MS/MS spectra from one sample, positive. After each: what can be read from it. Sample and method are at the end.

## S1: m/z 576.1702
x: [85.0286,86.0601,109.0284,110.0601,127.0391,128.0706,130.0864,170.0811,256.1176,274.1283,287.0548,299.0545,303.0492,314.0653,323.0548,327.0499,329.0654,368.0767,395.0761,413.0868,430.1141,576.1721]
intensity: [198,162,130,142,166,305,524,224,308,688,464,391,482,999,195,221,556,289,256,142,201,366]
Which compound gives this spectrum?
Ion formula probably C27H30NO13+. A better scan would help confirm this. Eluted at 146 s.
Assigned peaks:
576.1721 precursor
430.1141 C21H20NO9+
413.0868 C21H17O9+
395.0761 C21H15O8+
368.0767 C19H14NO7+
329.0654 C17H13O7+
327.0499 C17H11O7+
323.0548 C18H11O6+
314.0653 C16H12NO6+
303.0492 C15H11O7+
299.0545 C16H11O6+
287.0548 C15H11O6+
274.1283 C12H20NO6+
256.1176 C12H18NO5+
170.0811 C8H12NO3+
130.0864 C6H12NO2+
128.0706 C6H10NO2+
127.0391 C6H7O3+
110.0601 C6H8NO+
109.0284 C6H5O2+
86.0601 C4H8NO+
85.0286 C4H5O2+

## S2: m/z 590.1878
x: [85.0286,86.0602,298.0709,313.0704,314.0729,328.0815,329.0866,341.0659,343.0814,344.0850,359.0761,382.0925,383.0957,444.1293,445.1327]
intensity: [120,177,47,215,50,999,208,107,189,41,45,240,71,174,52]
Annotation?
Ion formula probably C28H32NO13+. Eluted at 147 s.
Assigned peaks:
444.1293 C22H22NO9+
382.0925 C20H16NO7+
359.0761 C18H15O8+
343.0814 C18H15O7+
341.0659 C18H13O7+
328.0815 C17H14NO6+
313.0704 C17H13O6+
298.0709 C16H12NO5+
86.0602 C4H8NO+
85.0286 C4H5O2+

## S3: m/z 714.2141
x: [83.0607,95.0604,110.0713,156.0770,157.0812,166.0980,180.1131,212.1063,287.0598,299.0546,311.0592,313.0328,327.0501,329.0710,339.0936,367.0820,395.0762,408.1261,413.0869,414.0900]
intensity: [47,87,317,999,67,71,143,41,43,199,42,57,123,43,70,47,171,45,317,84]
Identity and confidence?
Small ions: 110.0713 C5H8N3+, 95.0604 C5H7N2+. Often a marker: 110.0713 (histidine immonium); isomers are possible. Candidate ion formulas, none certain: C33H36N3O15+, score 0.10. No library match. Eluted at 147 s.

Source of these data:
Source: Zea mays
Mass spectrometer: Q-Exactive
Preparation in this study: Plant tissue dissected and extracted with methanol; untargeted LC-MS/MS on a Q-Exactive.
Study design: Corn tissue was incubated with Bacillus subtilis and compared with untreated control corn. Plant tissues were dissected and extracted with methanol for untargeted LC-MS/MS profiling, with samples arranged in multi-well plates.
Treatment: untreated control
Material: corn plant tissue
Extract: methanol
Dataset: Corn-Bacillus Interaction V
